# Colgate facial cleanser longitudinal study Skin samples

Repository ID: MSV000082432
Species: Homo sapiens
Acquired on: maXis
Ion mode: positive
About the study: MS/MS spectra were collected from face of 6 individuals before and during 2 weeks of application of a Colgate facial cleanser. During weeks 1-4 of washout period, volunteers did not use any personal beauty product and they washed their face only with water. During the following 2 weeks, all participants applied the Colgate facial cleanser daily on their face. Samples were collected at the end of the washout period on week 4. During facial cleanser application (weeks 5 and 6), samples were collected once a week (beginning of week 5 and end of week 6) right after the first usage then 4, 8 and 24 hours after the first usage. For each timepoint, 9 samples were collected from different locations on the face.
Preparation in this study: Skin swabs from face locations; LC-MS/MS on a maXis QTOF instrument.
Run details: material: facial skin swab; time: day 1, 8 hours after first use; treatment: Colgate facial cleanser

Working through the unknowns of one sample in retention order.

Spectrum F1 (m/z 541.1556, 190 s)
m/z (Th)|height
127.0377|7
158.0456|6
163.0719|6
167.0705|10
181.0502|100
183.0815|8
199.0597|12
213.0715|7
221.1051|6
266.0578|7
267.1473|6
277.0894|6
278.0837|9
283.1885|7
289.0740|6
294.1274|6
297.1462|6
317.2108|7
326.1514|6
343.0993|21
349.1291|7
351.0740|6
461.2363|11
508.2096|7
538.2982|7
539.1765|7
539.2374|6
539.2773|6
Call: Ion formula probably C24H29O14+. Confidence 0.58.
Annotated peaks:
  127.0377 C6H7O3+
  167.0705 C9H11O3+
  181.0502 C9H9O4+
  183.0815 C13H11O+
  199.0597 C9H11O5+
  277.0894 C11H17O8+
  289.0740 C8H17O11+
  297.1462 C19H21O3+
  343.0993 C15H19O9+
  349.1291 C18H21O7+
  351.0740 C9H19O14+
Ranked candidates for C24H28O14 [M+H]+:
  COc1cc(C(=O)OCC2OC(Oc3c(OC)cc(C(=O)O)cc3OC)C(O)C(O)C2O)cc(OC)c1O 20%
  COc1cc(C(=O)OCC2OC(OC(=O)c3cc(OC)c(O)c(OC)c3)C(O)C(O)C2O)cc(OC)c1O 13%
  none of these 67%

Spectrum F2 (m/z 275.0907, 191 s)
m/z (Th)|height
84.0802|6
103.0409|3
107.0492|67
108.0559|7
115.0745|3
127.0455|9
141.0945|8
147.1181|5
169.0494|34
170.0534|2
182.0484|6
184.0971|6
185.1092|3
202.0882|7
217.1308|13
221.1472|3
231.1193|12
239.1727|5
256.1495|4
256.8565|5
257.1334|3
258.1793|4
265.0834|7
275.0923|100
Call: [M+H]+ of C15H14O5; a weak lead is phloretin, O=C(CCc1ccc(O)cc1)c1c(O)cc(O)cc1O or something close to it. Confidence 0.65.
Annotated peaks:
  107.0492 C7H7O+
  169.0494 C8H9O4+
  275.0923 C15H15O5+ (precursor)
Ranked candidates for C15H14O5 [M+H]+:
  phloretin, O=C(CCc1ccc(O)cc1)c1c(O)cc(O)cc1O 43%
  none of these 57%

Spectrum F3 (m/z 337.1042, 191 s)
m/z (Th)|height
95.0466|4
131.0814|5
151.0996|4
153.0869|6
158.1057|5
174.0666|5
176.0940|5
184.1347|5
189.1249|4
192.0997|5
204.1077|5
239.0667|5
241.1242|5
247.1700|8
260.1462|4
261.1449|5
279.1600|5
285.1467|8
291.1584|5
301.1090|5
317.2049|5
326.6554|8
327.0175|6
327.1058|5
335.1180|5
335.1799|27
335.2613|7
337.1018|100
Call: Ion formula probably C18H18NaO5+. Another ion of the same compound would help confirm this.

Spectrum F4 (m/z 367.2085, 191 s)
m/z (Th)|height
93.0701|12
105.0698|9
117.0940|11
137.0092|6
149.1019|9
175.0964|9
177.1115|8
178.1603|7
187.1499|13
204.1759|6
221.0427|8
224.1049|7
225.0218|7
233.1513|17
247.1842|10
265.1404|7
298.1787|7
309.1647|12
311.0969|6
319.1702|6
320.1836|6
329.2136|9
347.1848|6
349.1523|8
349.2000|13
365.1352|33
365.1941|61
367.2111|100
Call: Ion formula probably C18H32NaO6+. A better scan would help confirm this.

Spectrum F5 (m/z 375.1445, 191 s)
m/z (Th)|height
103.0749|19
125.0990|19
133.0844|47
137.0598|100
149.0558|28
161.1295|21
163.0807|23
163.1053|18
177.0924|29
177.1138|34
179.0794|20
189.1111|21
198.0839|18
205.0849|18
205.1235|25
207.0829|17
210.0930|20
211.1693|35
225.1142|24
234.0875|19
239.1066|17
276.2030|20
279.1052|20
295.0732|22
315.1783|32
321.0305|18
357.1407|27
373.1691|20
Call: Ion formula C20H23O7+; adduct and structure open. A better scan would help confirm this.

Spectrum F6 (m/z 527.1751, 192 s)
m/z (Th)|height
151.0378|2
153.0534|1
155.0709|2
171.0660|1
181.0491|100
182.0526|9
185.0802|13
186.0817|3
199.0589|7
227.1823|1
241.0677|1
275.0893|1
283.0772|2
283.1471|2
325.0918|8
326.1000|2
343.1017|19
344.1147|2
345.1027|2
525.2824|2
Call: [M+H]+ of C24H30O13; a weak lead is COc1cc(C(=O)OCC2OC(Oc3cc(OC)c(OC)c(OC)c3)C(O)C(O)C2O)cc(OC)c1O or something close to it. Confidence 0.53.
Annotated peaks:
  181.0491 C9H9O4+
  185.0802 C9H13O4+
  199.0589 C9H11O5+
  325.0918 C15H17O8+
  343.1017 C15H19O9+
Ranked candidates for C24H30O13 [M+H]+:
  COc1cc(C(=O)OCC2OC(Oc3cc(OC)c(OC)c(OC)c3)C(O)C(O)C2O)cc(OC)c1O 12%
  COc1cc(OC)c(OC2OC(COC(=O)c3cc(OC)c(O)c(OC)c3)C(O)C(O)C2O)c(OC)c1 (in silico) 4%
  none of these 84%

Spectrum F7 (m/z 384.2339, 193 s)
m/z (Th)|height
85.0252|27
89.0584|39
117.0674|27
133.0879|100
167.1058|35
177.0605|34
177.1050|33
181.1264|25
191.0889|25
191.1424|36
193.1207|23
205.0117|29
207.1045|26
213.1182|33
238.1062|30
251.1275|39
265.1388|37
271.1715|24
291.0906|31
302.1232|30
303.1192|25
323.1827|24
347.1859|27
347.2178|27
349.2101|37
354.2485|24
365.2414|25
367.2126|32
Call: Ion formula probably C18H35NNaO6+. Another ion of the same compound would help confirm this.

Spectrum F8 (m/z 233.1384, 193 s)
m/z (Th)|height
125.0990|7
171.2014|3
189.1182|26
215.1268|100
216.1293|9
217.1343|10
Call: Ion C11H21O5+, likely [M+H]+ of C11H20O5; structure open. A better scan would help confirm this. Confidence 0.92.
Annotated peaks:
  215.1268 C11H19O4+ loss of H2O
Ranked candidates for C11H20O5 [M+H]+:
  9-(2-hydroxyethoxy)-9-oxononanoic acid, O=C(O)CCCCCCCC(=O)OCCO (in silico) 17%
  none of these 83%

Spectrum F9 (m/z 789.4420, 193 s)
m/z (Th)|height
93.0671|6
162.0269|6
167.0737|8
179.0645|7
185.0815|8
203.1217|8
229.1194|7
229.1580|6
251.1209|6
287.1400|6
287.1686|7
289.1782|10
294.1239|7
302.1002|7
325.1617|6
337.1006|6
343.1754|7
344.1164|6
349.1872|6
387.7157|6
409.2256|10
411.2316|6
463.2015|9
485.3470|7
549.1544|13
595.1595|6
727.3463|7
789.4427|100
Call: Ion formula probably C34H70NaO18+. Another ion of the same compound would help confirm this. Confidence 0.73.
Annotated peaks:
  185.0815 C9H13O4+
  229.1580 C16H21O+
  343.1754 C17H27O7+
  349.1872 C16H29O8+
  463.2015 C17H35O14+
  485.3470 C25H50NaO7+
  789.4427 C34H70NaO18+ (precursor)

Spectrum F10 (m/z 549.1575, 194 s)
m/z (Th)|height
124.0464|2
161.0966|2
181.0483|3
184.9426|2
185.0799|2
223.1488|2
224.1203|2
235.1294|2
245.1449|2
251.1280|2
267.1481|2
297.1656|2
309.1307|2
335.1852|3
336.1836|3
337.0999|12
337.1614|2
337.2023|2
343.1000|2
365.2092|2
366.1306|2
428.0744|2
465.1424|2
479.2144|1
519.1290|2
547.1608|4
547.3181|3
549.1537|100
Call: Ion formula probably C24H30NaO13+. A better scan would help confirm this.

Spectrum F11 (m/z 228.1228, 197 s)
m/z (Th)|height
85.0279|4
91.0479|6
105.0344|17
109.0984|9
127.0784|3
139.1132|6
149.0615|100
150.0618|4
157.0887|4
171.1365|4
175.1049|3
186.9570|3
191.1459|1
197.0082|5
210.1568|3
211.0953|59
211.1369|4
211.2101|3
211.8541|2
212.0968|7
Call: Ion formula C11H18NO4+; adduct and structure open. A better scan would help confirm this. Some main peaks are unassigned, so the spectrum may be mixed.

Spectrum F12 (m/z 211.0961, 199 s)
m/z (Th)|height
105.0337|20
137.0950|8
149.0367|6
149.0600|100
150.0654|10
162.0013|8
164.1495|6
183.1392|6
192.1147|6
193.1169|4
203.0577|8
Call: Likely 2-(2-Hydroxyethoxy)ethyl benzoate, O=C(OCCOCCO)c1ccccc1 (C11H14O4, [M+H]+). A better scan would help confirm this. Confidence 0.77.
Annotated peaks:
  105.0337 C7H5O+ benzoyl
  137.0950 C9H13O+ loss of C2H2O3
  149.0600 C9H9O2+ (piece *CCOC(=O)c1ccccc1)
Ranked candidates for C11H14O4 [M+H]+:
  2-(2-Hydroxyethoxy)ethyl benzoate, O=C(OCCOCCO)c1ccccc1 77%
  none of these 23%

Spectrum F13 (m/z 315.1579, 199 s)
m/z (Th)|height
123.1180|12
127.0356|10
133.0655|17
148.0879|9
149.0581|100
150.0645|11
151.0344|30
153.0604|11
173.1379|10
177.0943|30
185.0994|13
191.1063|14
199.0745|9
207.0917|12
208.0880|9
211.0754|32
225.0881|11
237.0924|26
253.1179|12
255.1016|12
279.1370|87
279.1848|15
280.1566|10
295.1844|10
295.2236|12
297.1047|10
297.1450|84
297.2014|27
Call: Ion C19H23O4+, likely [M+H]+ of C19H22O4; structure open.

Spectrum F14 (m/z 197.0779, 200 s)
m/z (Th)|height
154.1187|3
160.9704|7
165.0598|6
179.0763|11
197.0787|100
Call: Ion formula probably C8H14NaO4+. A better scan would help confirm this.

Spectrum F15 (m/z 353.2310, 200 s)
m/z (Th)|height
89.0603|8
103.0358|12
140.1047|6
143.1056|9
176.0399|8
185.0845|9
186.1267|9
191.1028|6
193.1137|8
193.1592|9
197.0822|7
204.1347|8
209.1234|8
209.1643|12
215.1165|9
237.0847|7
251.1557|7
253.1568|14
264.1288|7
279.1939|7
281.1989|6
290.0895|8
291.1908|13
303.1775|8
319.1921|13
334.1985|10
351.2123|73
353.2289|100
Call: Ion formula probably C20H33O5+. A better scan would help confirm this.

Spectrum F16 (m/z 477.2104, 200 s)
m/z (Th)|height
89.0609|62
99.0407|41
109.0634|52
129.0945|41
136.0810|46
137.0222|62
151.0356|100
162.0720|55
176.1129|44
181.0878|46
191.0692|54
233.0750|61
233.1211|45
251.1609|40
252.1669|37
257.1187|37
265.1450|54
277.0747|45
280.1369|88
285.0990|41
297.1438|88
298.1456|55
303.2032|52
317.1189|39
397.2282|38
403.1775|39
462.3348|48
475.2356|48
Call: Ion formula probably C25H33O9+. A better scan would help confirm this. Some main peaks are unassigned, so the spectrum may be mixed.

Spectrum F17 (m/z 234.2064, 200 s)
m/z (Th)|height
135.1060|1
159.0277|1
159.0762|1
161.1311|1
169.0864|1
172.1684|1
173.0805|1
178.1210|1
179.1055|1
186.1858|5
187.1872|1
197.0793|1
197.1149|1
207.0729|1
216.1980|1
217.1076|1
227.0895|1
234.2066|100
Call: Ion formula C12H28NO3+; adduct and structure open.

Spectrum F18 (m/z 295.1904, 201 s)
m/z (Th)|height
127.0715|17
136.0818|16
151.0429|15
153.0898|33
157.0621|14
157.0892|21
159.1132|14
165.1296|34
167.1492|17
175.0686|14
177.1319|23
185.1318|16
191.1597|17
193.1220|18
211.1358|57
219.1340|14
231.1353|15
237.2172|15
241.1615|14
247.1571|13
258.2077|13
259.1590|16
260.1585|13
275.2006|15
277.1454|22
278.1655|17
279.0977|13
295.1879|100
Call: Ion formula probably C17H27O4+. Some main peaks are unassigned, so the spectrum may be mixed.

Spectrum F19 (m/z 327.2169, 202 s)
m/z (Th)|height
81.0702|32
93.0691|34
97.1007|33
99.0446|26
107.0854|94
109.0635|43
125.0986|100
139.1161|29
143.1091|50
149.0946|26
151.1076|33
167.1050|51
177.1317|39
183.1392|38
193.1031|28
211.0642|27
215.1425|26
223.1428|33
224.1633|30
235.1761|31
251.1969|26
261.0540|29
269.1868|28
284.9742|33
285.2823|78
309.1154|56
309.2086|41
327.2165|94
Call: Ion formula probably C18H31O5+. A better scan would help confirm this. Some main peaks are unassigned, so the spectrum may be mixed.
